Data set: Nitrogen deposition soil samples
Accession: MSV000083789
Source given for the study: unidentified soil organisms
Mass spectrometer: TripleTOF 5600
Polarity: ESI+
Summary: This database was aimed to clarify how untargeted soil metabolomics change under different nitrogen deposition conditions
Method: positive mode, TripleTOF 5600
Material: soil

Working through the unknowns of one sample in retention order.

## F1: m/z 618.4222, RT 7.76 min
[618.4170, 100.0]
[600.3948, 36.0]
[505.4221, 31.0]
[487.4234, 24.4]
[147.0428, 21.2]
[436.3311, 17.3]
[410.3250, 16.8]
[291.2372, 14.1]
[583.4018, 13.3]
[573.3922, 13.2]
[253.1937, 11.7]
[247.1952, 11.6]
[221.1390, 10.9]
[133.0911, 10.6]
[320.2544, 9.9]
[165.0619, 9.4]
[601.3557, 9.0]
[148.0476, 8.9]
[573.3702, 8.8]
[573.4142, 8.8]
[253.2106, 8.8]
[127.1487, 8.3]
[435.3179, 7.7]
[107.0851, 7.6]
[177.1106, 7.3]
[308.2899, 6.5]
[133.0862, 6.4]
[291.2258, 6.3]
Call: Fragments with one fitting formula: 127.1487 C9H19+, 107.0851 C8H11+. Formula: undetermined. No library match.

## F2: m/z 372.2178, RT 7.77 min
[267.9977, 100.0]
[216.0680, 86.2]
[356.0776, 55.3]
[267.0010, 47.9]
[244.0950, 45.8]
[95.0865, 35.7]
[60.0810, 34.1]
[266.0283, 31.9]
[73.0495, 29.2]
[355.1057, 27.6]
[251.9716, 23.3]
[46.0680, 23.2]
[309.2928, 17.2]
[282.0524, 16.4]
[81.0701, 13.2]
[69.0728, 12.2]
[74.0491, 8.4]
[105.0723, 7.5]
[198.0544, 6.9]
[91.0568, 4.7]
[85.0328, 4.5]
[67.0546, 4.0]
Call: Fragments with one fitting formula: 95.0865 C7H11+, 81.0701 C6H9+, 60.0810 C3H10N+. Formula: undetermined. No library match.

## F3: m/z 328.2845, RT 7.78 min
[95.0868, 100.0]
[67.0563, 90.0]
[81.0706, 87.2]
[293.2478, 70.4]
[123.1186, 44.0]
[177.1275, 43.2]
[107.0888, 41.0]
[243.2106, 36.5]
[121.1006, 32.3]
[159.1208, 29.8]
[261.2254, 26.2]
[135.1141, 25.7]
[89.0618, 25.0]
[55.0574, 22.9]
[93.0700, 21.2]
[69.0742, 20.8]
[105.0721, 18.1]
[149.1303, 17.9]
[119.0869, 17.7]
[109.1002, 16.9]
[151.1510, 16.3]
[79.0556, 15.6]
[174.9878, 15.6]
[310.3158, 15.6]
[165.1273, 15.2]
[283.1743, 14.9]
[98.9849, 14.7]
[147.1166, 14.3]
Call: Composition C19H38NO3+; not identified further.

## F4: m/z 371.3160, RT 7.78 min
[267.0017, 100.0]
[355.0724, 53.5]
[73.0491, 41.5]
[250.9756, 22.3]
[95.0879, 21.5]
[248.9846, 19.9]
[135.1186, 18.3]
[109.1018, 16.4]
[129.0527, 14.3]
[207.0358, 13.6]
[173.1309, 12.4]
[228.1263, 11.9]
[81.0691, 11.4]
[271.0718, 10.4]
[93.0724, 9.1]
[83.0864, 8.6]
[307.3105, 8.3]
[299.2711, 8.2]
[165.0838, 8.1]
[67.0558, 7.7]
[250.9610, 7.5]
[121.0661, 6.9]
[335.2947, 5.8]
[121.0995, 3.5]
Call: Tentative composition C22H43O4+. Much of the strong signal is not assigned to this ion.

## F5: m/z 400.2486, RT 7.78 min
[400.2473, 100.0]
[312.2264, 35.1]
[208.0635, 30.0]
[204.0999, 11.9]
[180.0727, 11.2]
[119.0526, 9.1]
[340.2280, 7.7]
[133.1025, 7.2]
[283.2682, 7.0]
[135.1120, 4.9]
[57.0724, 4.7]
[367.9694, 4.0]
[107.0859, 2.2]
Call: Mass differences fit C2H4O2 to 340.2280. Fragments with one fitting formula: 135.1120 C5H15N2O2+, 107.0859 C8H11+. Formula: undetermined. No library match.

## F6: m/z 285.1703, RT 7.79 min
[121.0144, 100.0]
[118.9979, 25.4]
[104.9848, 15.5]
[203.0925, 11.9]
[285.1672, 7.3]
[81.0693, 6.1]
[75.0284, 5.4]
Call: Candidate ion formulas, none certain: C15H25O5+, score 0.64; C16H21N4O+, score 0.23. The first would be C15H24O5 as [M+H]+. Under C15H25O5+: peaks explained: 203.0925 C9H15O5+, 121.0144 C3H5O5+, 118.9979 C3H3O5+, 81.0693 C6H9+. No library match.

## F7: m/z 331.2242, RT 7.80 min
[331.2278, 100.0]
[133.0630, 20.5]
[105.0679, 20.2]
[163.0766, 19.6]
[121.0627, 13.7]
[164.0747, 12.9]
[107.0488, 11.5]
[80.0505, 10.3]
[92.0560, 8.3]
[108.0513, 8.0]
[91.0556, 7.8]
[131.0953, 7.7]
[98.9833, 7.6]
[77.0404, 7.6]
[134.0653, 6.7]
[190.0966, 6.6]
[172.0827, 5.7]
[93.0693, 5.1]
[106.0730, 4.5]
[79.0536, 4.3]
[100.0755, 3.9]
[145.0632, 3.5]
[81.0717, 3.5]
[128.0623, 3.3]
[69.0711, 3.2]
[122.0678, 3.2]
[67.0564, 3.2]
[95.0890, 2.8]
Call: Fragments with one fitting formula: 80.0505 C5H6N+, 69.0711 C5H9+. Formula: undetermined. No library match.

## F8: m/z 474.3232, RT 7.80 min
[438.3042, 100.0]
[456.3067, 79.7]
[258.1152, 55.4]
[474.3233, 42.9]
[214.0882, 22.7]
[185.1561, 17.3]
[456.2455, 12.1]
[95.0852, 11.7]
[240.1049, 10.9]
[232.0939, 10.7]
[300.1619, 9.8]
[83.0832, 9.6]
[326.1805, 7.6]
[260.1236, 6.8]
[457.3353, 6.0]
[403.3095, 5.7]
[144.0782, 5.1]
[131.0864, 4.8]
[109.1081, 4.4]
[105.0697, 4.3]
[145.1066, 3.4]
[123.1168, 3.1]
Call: Mass differences fit 2 H2O to 438.3042. Fragments with one fitting formula: 95.0852 C7H11+. Formula: undetermined. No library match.

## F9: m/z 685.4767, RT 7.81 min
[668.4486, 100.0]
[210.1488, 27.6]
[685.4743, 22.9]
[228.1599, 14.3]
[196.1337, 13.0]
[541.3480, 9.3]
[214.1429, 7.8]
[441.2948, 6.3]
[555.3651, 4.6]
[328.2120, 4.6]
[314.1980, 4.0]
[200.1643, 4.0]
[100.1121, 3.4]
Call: [M+NH4]+ of C35H61N3O9; a weak lead is CCC(C)C1C(=O)OC(C(C)C)C(=O)N(C)C(CC(C)C)C(=O)OC(C(C)C)C(=O)N(C)C(C(C)C)C(=O)OC(C(C)C)C(=O)N1C or something close to it.
Chance of each structure for C35H61N3O9 [M+NH4]+: 0.07 Enniatin A1, CCC(C)C1C(=O)OC(C(C)C)C(=O)N(C)C(C(C)CC)C(=O)OC(C(C)C)C(=O)N(C)C(C(C)C)C(=O)OC(C(C)C)C(=O)N1C; 0.07 CCC(C)C1C(=O)OC(C(C)C)C(=O)N(C)C(CC(C)C)C(=O)OC(C(C)C)C(=O)N(C)C(C(C)C)C(=O)OC(C(C)C)C(=O)N1C; 0.05 CCC(C)C1OC(=O)C(C(C)C)N(C)C(=O)C(C(C)C)OC(=O)C(CC(C)C)N(C)C(=O)C(C(C)C)OC(=O)C(C(C)C)N(C)C1=O; 0.05 CCC(C)C1OC(=O)C(C(C)C)N(C)C(=O)C(C(C)C)OC(=O)C(C(C)C)N(C)C(=O)C(C(C)C)OC(=O)C(CC(C)C)N(C)C1=O; 0.76 none of these
Peak formulas, by exact mass: 196.1337 C11H18NO2+; 210.1488 C12H20NO2+; 214.1429 C11H20NO3+; 228.1599 C12H22NO3+; 314.1980 C16H28NO5+; 328.2120 C17H30NO5+; 541.3480 C28H49N2O8+; 668.4486 C35H62N3O9+ loss of NH3; 685.4743 precursor

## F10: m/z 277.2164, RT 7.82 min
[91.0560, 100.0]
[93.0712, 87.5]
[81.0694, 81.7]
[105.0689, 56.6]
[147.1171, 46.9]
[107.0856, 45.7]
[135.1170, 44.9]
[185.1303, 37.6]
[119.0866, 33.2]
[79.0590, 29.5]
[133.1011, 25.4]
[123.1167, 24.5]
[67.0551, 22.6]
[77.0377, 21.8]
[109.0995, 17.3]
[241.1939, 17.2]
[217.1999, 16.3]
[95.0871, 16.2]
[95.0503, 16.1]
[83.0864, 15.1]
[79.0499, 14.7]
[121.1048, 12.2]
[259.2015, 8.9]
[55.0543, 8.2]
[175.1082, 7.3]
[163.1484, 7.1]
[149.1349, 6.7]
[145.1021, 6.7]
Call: Mass differences fit 2 H2O to 241.1939. Fragments with one fitting formula: 163.1484 C12H19+, 147.1171 C11H15+, 145.1021 C11H13+, 135.1170 C10H15+, 133.1011 C10H13+, 123.1167 C9H15+, 119.0866 C9H11+, 107.0856 C8H11+, 95.0503 C6H7O+, 83.0864 C6H11+, 81.0694 C6H9+, 67.0551 C5H7+, 55.0543 C4H7+. Formula: undetermined. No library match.

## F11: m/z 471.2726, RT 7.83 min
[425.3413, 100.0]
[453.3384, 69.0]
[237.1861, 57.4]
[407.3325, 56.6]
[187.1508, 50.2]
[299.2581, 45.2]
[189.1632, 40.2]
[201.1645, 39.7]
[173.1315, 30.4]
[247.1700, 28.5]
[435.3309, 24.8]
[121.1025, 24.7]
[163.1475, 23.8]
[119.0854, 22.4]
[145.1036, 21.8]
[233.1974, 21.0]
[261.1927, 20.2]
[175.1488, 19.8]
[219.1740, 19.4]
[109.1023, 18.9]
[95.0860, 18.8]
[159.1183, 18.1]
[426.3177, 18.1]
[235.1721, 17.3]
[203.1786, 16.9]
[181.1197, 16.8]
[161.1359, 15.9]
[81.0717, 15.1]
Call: Composition C21H44O9P+; not identified further. This scan alone may not settle the call.

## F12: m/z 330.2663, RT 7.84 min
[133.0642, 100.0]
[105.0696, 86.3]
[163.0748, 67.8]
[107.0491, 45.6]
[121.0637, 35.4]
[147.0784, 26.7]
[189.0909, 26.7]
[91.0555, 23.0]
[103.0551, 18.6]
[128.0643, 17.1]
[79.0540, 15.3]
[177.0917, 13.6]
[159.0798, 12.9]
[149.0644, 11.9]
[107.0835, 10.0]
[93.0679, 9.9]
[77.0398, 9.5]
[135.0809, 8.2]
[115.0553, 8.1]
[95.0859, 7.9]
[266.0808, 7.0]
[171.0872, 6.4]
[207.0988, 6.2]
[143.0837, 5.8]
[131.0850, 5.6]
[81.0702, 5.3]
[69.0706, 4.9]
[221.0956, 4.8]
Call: Tentative composition C18H36NO4+.
Peak formulas, by exact mass: 69.0706 C5H9+; 77.0398 C6H5+; 79.0540 C6H7+; 81.0702 C6H9+; 91.0555 C7H7+; 95.0859 C7H11+; 103.0551 C8H7+; 105.0696 C8H9+; 107.0491 C7H7O+; 115.0553 C9H7+; 121.0637 C8H9O+; 131.0850 C10H11+; 133.0642 C9H9O+; 135.0809 C9H11O+; 159.0798 C11H11O+; 163.0748 C10H11O2+; 177.0917 C11H13O2+

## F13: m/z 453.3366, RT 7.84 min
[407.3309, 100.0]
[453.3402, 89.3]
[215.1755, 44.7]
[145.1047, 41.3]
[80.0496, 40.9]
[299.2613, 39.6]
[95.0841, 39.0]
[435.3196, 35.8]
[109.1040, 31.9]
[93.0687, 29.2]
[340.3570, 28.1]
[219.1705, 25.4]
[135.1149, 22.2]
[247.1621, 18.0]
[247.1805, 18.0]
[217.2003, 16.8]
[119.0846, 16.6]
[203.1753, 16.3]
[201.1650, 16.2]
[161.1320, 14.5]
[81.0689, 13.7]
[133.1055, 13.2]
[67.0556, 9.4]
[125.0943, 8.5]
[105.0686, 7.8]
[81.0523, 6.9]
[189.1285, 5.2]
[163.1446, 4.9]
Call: Composition C30H45O3+; not identified further.

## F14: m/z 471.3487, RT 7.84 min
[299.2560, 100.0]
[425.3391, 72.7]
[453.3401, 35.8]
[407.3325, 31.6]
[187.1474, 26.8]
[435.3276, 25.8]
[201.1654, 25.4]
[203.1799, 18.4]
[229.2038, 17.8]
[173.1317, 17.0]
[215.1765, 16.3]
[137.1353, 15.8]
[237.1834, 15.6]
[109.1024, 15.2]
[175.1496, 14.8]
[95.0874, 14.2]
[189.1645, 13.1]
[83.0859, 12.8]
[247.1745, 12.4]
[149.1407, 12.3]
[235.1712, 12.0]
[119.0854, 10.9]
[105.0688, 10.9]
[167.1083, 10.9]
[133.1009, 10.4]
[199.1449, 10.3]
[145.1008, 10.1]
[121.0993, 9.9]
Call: C30H47O4+; most likely C30H46O4 as [M+H]+. No structure assigned.
Chance of each structure: 0.17 Gypsogenin, CC1(C)CCC2(C(=O)O)CCC3(C)C(=CCC4C5(C)CCC(O)C(C)(C=O)C5CCC43C)C2C1 as [M+H]+; 0.05 Lantic acid, CC1CCC2(C(=O)O)CCC3(C)C(=CCC4C56CCC(O)(OC5)C(C)(C)C6CCC43C)C2C1C as [M+H]+; 0.05 Lantanolic acid, CC1(C)CCC2(C(=O)O)CCC3(C)C(=CCC4C56CCC(O)(OC5)C(C)(C)C6CCC43C)C2C1 as [M+H]+; 0.04 CC1OC(=O)CCC2C1(C)CCC1C2(C)CCC23C(=O)OC(CC4(C)CCC(C)(C)CC42)C13C as [M+H]+; 0.03 Asiatic Acid, CC1CCC2(C(=O)O)CCC3(C)C(=CCC4C5(C)CC(O)C(O)C(C)(CO)C5CCC43C)C2C1C as [M+H-H2O]+; 0.66 none of these
Peak formulas, by exact mass: 83.0859 C6H11+; 105.0688 C8H9+; 109.1024 C8H13+; 119.0854 C9H11+; 133.1009 C10H13+; 145.1008 C11H13+; 173.1317 C13H17+; 187.1474 C14H19+; 189.1645 C14H21+; 203.1799 C15H23+; 237.1834 C15H25O2+; 299.2560 C18H35O3+; 407.3325 C29H43O+ loss of CH2O2 + H2O; 425.3391 C29H45O2+ loss of CH2O2; 435.3276 C30H43O2+ loss of 2 H2O

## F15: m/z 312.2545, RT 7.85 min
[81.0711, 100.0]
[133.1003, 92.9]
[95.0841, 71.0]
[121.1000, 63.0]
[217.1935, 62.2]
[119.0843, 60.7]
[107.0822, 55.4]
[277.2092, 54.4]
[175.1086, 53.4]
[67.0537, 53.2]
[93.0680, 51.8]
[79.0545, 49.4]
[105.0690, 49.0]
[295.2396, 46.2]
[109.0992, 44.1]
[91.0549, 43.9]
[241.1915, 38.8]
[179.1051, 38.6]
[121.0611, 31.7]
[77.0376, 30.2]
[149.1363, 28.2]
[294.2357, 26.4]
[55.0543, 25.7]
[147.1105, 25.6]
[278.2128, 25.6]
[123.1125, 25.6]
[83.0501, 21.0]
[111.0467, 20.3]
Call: Tentative composition C18H34NO3+.

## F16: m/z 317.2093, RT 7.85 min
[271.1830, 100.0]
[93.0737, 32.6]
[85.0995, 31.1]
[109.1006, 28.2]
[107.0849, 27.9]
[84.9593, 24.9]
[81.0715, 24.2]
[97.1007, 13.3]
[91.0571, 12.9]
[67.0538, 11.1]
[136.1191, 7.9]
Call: Tentative composition C18H30NaO3+. This ion alone may not settle the call.

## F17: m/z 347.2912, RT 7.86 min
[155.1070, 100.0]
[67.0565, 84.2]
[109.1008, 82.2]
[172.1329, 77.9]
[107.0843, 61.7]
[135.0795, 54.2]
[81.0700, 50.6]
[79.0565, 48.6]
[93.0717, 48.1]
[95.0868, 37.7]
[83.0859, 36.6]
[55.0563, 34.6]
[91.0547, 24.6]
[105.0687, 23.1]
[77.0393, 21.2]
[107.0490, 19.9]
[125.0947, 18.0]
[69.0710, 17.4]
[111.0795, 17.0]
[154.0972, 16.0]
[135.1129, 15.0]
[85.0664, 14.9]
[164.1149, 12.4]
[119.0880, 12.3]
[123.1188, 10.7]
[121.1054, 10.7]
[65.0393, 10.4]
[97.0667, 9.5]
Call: Tentative composition C18H39N2O4+.
Peak formulas, by exact mass: 65.0393 C5H5+; 69.0710 C5H9+; 77.0393 C6H5+; 81.0700 C6H9+; 83.0859 C6H11+; 91.0547 C7H7+; 105.0687 C8H9+; 107.0490 C7H7O+; 109.1008 C8H13+; 111.0795 C7H11O+; 135.0795 C9H11O+; 135.1129 C5H15N2O2+; 155.1070 C9H15O2+; 172.1329 C9H18NO2+

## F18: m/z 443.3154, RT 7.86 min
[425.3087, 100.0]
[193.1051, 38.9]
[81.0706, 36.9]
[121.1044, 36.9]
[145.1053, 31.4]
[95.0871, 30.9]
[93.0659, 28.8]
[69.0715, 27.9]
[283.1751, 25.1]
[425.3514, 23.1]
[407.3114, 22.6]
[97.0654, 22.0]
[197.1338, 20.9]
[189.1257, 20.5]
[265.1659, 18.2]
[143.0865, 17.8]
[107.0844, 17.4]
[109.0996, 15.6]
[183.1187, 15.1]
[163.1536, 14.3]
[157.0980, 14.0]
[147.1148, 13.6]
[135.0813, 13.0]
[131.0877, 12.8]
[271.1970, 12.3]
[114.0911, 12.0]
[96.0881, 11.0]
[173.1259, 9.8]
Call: Tentative composition C28H43O4+. This scan alone may not settle the call.

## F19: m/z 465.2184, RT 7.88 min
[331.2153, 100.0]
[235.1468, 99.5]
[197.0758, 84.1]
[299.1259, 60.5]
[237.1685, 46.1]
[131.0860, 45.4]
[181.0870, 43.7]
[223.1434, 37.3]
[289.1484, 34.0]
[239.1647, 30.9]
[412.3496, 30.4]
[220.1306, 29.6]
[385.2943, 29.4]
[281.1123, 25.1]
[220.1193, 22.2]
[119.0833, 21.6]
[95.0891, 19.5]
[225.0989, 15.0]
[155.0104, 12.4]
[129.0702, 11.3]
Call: Fragments with one fitting formula: 131.0860 C10H11+, 129.0702 C10H9+. Formula: undetermined. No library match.
